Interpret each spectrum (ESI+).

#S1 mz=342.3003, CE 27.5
(62.0610,999) = C2H8NO+ / (324.2896,561) = C20H38NO2+ (H2O lost) / (342.3004,404) = precursor / (81.0706,135) = C6H9+ / (95.0861,112) = C7H11+ / (67.0552,100) = C5H7+ / (69.0707,82) = C5H9+ / (109.1015,81) = C8H13+ / (83.0862,80) = C6H11+ / (71.0863,69) = C5H11+ / (97.1018,58) = C7H13+ / (57.0707,53) = C4H9+ / (107.0858,49) = C8H11+ / (133.1014,45) = C10H13+ / (93.0705,44) = C7H9+ / (55.0551,40) = C4H7+ / (325.2733,40) = C20H37O3+ (NH3 lost) / (216.1601,34) / (200.1650,31)
-> Likely formula C20H39NO3 ([M+H]+, ion C20H40NO3+). (p = 0.94).

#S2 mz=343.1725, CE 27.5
(343.1725,999) = precursor / (203.0527,98) = C6H12NaO6+ / (137.0597,27) = C8H9O2+ / (81.0704,26) = C6H9+ / (163.1101,20) = C9H16NaO+ / (147.0445,18) = C9H7O2+ / (95.0862,12) = C7H11+ / (107.0859,10) = C8H11+ / (147.1167,9) = C11H15+ / (86.0970,8) / (67.0549,7) = C5H7+ / (69.0705,7) = C5H9+ / (85.0291,7) = C4H5O2+ / (124.0760,7) / (181.1196,7) = C9H18NaO2+ / (265.0863,7) / (327.1062,7) / (70.0294,6) / (70.0659,6) / (93.0703,6) = C7H9+ / (121.0655,6) = C8H9O+ / (121.1014,6) = C9H13+
-> Ion formula probably C15H28NaO7+. (p = 0.60).

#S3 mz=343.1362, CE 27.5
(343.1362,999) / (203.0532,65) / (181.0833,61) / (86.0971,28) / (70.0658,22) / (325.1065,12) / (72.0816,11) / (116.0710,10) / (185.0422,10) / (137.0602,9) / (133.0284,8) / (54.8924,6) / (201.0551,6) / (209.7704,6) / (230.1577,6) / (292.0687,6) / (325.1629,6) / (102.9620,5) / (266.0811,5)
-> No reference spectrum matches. No formula scored well. Mass differences fit C6H10O5 to 181.0833. Low-mass fragments fit 137.0602 C8H9O2+, 116.0710 C5H10NO2+, 86.0971 C5H12N+, 70.0658 C4H8N+. Commonly read as 86.0971 (leucine or isoleucine immonium), 70.0658 (proline immonium), though other structures fit.

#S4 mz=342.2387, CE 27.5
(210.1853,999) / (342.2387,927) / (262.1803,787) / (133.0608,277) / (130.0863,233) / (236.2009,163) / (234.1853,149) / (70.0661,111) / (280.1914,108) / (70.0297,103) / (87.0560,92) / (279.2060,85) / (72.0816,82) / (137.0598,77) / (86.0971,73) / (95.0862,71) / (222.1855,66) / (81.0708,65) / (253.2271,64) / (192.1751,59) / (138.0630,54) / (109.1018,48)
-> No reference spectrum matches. Tentative formulas, best first: C17H32N3O4+ 0.54. Top candidate: [M+H]+ of C17H31N3O4. Assuming C17H32N3O4+: fragment formulas: 280.1914 C16H26NO3+, 262.1803 C16H24NO2+, 253.2271 C15H29N2O+, 236.2009 C15H26NO+, 234.1853 C15H24NO+, 222.1855 C14H24NO+, 210.1853 C13H24NO+, 192.1751 C13H22N+, 137.0598 C8H9O2+, 133.0608 C4H9N2O3+, 130.0863 C6H12NO2+, 109.1018 C8H13+, 95.0862 C7H11+, 87.0560 C3H7N2O+, 86.0971 C5H12N+, 81.0708 C6H9+, 72.0816 C4H10N+, 70.0661 C4H8N+, 70.0297 C3H4NO+.

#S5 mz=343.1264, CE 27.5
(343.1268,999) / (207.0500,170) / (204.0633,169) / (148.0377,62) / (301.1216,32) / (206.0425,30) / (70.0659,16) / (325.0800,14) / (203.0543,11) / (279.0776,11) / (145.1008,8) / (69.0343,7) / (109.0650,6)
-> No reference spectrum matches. Tentative formulas, best first: C16H20N2NaO5+ 0.08.

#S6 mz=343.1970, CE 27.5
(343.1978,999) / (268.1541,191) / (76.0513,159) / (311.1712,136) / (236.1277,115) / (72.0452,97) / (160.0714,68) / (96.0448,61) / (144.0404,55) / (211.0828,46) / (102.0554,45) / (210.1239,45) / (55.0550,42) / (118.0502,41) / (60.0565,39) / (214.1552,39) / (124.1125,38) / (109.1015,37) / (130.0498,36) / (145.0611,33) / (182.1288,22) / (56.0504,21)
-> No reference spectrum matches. No formula scored well. Mass differences fit CH4O to 311.1712, C5H7NO3 to 214.1552. Low-mass fragments fit 145.0611 C5H9N2O3+, 130.0498 C5H8NO3+, 124.1125 C8H14N+, 118.0502 C4H8NO3+, 109.1015 C8H13+, 102.0554 C4H8NO2+, 96.0448 C5H6NO+.

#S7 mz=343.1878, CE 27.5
(343.1879,999) = precursor / (95.0858,42) = C7H11+ / (81.0706,36) = C6H9+ / (93.0705,26) = C7H9+ / (67.0550,24) = C5H7+ / (107.0864,24) = C8H11+ / (293.2122,15) / (119.0858,13) = C9H11+ / (105.0701,12) = C8H9+ / (109.1016,12) = C8H13+ / (230.2488,11) / (193.1226,10) = C12H17O2+ / (280.2627,10) / (69.0707,9) = C5H9+ / (71.0862,9) = C5H11+ / (79.0548,9) = C6H7+ / (91.0547,9) = C7H7+ / (133.1012,9) = C10H13+ / (83.0863,8) = C6H11+ / (97.1017,8) = C7H13+ / (129.0693,8) = C10H9+ / (131.0849,8) = C10H11+
-> Ion formula probably C19H28NaO4+. (p = 0.63).

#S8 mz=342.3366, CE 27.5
(283.2632,999) = C18H35O2+ (C3H9N lost) / (342.3372,460) = precursor / (286.3105,80) = C18H40NO+ (C3H4O lost) / (57.0708,53) = C4H9+ / (71.0863,35)
-> [M]+ of C21H44NO2; probably hexadecanoylcholine, CCCCCCCCCCCCCCCC(=O)OCC[N+](C)(C)C or a near isomer. (p = 0.71).
Chance of each structure for C21H44NO2 [M]+: 0.71 hexadecanoylcholine, CCCCCCCCCCCCCCCC(=O)OCC[N+](C)(C)C; 0.29 none of these

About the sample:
Study organism: Astragalus membranaceus
Instrument: Q Exactive
Title: Reference metabolome of Astragalus membranaceus, several tissues, redundant spectra removed
